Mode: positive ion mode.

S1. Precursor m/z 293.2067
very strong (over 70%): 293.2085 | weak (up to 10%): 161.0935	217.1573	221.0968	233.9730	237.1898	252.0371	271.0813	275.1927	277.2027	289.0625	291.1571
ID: Best ion formula, uncertain: C18H29O3+. This scan alone may not settle the call. RT 6.0 min.

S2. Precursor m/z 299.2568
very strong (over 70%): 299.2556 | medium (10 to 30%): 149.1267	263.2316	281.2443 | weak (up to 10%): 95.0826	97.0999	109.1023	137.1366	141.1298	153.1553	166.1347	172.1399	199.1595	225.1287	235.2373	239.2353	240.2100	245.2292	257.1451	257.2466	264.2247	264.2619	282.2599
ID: C18H35O3+; most likely C18H34O3 as [M+H]+. No structure assigned. RT 6.5 min.

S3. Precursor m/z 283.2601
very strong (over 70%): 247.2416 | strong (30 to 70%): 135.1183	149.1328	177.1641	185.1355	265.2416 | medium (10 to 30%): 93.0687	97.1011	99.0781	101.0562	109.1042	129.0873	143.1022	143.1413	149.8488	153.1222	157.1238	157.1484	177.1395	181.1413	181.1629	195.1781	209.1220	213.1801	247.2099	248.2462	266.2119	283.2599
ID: Best ion formula, uncertain: C18H35O2+. Some main peaks are unassigned, so the spectrum may be mixed. RT 6.4 min.

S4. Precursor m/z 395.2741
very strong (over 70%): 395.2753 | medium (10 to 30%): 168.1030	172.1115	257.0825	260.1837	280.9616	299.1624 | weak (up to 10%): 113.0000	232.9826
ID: Best ion formula, uncertain: C21H40NaO5+. This ion alone may not settle the call. RT 6.2 min.

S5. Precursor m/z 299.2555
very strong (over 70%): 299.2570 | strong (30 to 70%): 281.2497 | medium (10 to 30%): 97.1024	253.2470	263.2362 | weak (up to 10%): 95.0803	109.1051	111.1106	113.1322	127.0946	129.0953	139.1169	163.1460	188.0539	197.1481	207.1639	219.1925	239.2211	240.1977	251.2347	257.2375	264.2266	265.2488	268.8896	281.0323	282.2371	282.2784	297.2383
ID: Best ion formula, uncertain: C18H35O3+. RT 6.5 min.

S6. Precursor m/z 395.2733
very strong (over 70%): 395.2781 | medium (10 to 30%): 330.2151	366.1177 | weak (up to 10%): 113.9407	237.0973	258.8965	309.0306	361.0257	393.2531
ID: Best ion formula, uncertain: C21H40NaO5+. This ion alone may not settle the call. RT 6.2 min.

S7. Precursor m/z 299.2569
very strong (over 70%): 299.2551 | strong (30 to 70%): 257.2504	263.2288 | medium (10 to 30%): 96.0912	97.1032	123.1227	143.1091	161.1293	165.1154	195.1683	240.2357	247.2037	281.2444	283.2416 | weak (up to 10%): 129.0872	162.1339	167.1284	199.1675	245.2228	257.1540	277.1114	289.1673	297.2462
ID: Best ion formula, uncertain: C18H35O3+. This scan alone may not settle the call. Some main peaks are unassigned, so the spectrum may be mixed. RT 6.6 min.

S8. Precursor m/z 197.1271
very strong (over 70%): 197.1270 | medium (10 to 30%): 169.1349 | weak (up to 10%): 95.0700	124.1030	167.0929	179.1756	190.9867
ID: Best ion formula, uncertain: C10H17N2O2+. This scan alone may not settle the call. RT 6.5 min.

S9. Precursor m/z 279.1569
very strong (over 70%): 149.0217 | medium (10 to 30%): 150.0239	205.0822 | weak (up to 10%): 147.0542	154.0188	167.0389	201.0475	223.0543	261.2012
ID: C16H23O4+; most likely C16H22O4 as [M+H]+. No structure assigned. This scan alone may not settle the call. (p = 0.92). RT 6.3 min.
Possible structures for C16H22O4 [M+H]+ (probability): Dibutyl phthalate, CCCCOC(=O)c1ccccc1C(=O)OCCCC 0.30 | Diisobutyl phthalate, CC(C)COC(=O)c1ccccc1C(=O)OCC(C)C 0.11 | Dibutyl terephthalate, CCCCOC(=O)c1ccc(C(=O)OCCCC)cc1 0.03 | something else 0.56
Assigned peaks: 149.0217: C8H5O3+

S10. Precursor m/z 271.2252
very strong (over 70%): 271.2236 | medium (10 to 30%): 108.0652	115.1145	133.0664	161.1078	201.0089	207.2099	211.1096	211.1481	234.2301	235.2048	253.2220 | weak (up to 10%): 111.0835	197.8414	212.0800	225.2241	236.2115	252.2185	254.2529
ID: Best ion formula, uncertain: C16H31O3+. This scan alone may not settle the call. RT 5.9 min.

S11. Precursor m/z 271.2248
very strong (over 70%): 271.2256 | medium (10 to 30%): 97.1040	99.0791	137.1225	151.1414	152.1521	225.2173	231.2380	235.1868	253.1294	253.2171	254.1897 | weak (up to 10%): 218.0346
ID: Best ion formula, uncertain: C16H31O3+. This scan alone may not settle the call. RT 6.0 min.

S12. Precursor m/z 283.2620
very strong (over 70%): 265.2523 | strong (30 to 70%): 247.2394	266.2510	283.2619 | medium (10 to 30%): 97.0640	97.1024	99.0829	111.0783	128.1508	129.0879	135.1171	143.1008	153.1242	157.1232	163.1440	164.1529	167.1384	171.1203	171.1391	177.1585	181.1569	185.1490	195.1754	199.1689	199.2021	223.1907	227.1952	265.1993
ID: Likely the lipid FA 18:1 (C18H34O2, [M+H]+). (p = 0.89). RT 6.4 min.
Assigned peaks: 97.0640: C6H9O+ | 97.1024: C7H13+ | 135.1171: C10H15+ | 157.1232: C9H17O2+ | 171.1391: C10H19O2+ | 181.1569: C12H21O+ | 195.1754: C13H23O+ | 199.1689: C12H23O2+ | 247.2394: C18H31+ | 265.2523: C18H33O+ | 283.2619: precursor

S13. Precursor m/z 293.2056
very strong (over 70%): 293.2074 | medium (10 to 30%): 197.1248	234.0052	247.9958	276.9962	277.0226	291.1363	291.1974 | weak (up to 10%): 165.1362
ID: Best ion formula, uncertain: C16H30NaO3+. This ion alone may not settle the call. RT 6.0 min.

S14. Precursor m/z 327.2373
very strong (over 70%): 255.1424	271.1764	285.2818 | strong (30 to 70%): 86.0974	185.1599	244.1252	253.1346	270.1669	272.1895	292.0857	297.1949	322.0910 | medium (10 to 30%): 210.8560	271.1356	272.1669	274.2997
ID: Losses from the precursor: C4H8 to 271.1764. Fragments with one fitting formula: 86.0974 C5H12N+. Commonly read as 86.0974 (leucine or isoleucine immonium), though other structures fit. RT 6.2 min.

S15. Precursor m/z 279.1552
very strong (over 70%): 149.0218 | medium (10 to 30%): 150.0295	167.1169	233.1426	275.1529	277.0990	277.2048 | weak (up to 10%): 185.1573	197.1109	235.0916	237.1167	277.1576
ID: Tentatively Dibutyl phthalate, CCCCOC(=O)c1ccccc1C(=O)OCCCC or a related isomer (C16H22O4, [M+H]+). Class: Benzene and substituted derivatives. This scan alone may not settle the call. (p = 0.63). RT 6.3 min.
Possible structures for C16H22O4 [M+H]+ (probability): Dibutyl phthalate, CCCCOC(=O)c1ccccc1C(=O)OCCCC 0.47 | something else 0.53
Assigned peaks: 149.0218: C8H5O3+

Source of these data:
Source: Staphylococcus capitis
Acquired on: maXis
Study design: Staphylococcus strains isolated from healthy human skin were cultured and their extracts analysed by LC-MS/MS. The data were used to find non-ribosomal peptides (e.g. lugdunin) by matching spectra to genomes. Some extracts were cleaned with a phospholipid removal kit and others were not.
Setting: healthy human skin isolate
Extract: methanol
Medium: Tryptic Soy Broth
Material: bacterial culture supernatant extract
Project: Staphylococcus healthy skin isolates
MassIVE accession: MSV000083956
